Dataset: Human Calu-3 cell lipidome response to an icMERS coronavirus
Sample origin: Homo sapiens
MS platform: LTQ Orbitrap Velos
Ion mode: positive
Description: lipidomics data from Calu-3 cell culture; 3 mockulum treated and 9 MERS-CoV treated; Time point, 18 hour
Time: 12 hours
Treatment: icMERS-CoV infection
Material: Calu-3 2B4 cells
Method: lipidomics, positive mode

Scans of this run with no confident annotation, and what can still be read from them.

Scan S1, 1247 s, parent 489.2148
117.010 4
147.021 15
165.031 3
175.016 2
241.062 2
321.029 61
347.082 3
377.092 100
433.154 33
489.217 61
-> Losses from the precursor: C4H8 to 433.154. Candidate ion formulas, none certain: C23H39O7P2+, score 0.36; C28H35NaO4P+, score 0.09.

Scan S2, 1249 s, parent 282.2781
97.101 5 (C7H13+ (loss of C11H23NO))
111.117 4 (C8H15+ (loss of C10H21NO))
114.091 5 (C6H12NO+ (loss of C12H24))
128.107 4 (C7H14NO+ (loss of C11H22))
135.117 5 (C10H15+ (loss of C8H21NO))
149.133 5 (C11H17+ (loss of C7H19NO))
163.148 4
247.242 22 (C18H31+ (loss of H2O + NH3))
265.253 23 (C18H33O+ (loss of NH3))
282.279 100 (C18H36NO+ (precursor))
-> A weak lead: FA 18:1 amide, C18H35NO, [M+H]+. (p = 0.61)

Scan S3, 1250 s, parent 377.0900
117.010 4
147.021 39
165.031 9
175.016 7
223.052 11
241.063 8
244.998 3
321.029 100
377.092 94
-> Likely metal adduct ion. (p = 0.66)

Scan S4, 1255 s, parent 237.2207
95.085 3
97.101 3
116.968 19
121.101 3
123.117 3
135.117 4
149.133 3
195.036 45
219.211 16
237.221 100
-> Ion formula C16H29O+; adduct and structure open.

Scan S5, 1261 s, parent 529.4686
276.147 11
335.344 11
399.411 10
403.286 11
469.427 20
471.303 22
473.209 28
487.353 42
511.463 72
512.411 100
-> Tentative composition C32H62N2NaO2+. Another ion of the same compound would help confirm this.

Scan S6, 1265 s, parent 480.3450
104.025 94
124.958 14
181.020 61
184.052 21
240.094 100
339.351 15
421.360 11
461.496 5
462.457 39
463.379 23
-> Tentative composition C24H51NO6P+. A better scan would help confirm this.

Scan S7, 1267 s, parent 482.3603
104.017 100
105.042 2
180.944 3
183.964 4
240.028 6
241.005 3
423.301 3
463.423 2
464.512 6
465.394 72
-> Ion formula C24H53NO6P+; adduct and structure open. A better scan would help confirm this. Some main peaks are unassigned, so the spectrum may be mixed.

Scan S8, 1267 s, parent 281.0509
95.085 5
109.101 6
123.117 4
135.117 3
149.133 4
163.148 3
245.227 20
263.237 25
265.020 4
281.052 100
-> No annotation.

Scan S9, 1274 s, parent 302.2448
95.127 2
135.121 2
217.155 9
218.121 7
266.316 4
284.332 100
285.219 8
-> Ion formula C18H33NNaO+; adduct and structure open. Another ion of the same compound would help confirm this. Some main peaks are unassigned, so the spectrum may be mixed.

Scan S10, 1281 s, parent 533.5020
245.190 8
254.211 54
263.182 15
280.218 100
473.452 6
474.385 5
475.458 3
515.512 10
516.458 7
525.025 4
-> Candidate ion formulas, none certain: C34H65N2O2+, score 0.48.

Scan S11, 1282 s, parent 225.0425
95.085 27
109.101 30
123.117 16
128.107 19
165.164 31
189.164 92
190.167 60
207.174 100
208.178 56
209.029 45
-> No annotation.

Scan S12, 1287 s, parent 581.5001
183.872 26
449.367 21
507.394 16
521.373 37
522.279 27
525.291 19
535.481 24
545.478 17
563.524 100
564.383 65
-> Tentative composition C36H66N2NaO2+. Another ion of the same compound would help confirm this.

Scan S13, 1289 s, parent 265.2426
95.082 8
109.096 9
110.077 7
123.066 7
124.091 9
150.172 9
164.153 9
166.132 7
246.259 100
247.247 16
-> No annotation.

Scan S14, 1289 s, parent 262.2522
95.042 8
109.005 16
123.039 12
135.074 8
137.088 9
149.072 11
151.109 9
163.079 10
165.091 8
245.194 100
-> Tentative composition C18H32N+. A better scan would help confirm this. Some main peaks are unassigned, so the spectrum may be mixed.

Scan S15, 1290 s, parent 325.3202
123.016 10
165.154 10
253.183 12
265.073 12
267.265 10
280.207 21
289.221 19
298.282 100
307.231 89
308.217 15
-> Tentative composition C20H41N2O+. A better scan would help confirm this. Some main peaks are unassigned, so the spectrum may be mixed.

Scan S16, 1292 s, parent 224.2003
95.085 4 (C7H11+ (loss of C7H15NO))
109.101 6 (C8H13+ (loss of C6H13NO))
123.117 4 (C9H15+ (loss of C5H11NO))
128.107 4 (C7H14NO+ (loss of C7H12))
133.101 3
142.123 3 (C8H16NO+ (loss of C6H10))
165.164 4 (C12H21+ (loss of C2H5NO))
189.164 31 (C14H21+ (loss of H2O + NH3))
207.175 37 (C14H23O+ (loss of NH3))
224.201 100 (C14H26NO+ (precursor))
-> A weak lead: FA 14:2 amide, C14H25NO, [M+H]+. (p = 0.75)

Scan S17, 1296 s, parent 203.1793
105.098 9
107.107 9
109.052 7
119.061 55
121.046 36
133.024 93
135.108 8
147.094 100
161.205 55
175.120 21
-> Tentative composition C15H23+. A better scan would help confirm this. Some main peaks are unassigned, so the spectrum may be mixed.

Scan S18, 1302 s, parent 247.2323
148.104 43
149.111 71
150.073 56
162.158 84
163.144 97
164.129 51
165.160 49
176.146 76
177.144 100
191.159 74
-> No annotation.

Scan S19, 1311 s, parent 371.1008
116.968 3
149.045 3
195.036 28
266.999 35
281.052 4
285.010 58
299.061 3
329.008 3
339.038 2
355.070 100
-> Likely siloxane background ion. (p = 0.95)

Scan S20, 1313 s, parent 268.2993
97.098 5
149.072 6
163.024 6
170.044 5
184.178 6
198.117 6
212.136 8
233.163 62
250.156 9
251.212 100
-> Tentative composition C18H38N+. Some main peaks are unassigned, so the spectrum may be mixed.

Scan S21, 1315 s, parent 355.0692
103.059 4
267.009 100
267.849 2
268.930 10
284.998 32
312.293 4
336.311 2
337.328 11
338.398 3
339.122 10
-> Likely inorganic or metal-containing ion. A better scan would help confirm this. (p = 0.78)

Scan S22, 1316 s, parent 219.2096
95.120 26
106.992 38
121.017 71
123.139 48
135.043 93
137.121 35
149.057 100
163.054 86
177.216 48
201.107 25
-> Tentative composition C16H27+. A better scan would help confirm this. Some main peaks are unassigned, so the spectrum may be mixed.

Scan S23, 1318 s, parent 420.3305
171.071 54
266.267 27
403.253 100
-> Tentative composition C22H46NO6+. A better scan would help confirm this. Some main peaks are unassigned, so the spectrum may be mixed.

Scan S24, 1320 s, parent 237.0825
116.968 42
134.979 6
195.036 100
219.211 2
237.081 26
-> Probably not a sample metabolite as such: calcium adduct ion, CaC8H21O3S+. (p = 0.93)

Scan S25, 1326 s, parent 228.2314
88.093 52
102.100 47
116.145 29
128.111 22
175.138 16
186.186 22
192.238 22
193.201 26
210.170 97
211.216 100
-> Tentative composition C14H30NO+. A better scan would help confirm this. Some main peaks are unassigned, so the spectrum may be mixed.

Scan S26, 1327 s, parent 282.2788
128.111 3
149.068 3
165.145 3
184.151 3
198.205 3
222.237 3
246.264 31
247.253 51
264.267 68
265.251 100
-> Tentative composition C18H36NO+.

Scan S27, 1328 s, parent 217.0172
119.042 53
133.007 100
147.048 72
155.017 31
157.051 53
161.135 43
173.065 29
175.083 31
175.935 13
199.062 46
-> Losses from the precursor: H3PO4 to 119.042. Fragments with one fitting formula: 157.051 C8H5N4+.

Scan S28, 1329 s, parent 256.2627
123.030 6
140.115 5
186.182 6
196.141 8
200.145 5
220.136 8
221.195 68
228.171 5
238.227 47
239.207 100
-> Tentative composition C16H34NO+. Some main peaks are unassigned, so the spectrum may be mixed.

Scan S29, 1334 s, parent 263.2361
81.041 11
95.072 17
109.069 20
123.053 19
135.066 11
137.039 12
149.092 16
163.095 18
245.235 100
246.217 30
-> Ion formula C18H31O+; adduct and structure open. A better scan would help confirm this. Some main peaks are unassigned, so the spectrum may be mixed.

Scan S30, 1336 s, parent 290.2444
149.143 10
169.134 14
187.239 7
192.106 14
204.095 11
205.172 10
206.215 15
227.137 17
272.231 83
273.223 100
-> Tentative composition C17H33NNaO+. Another ion of the same compound would help confirm this.
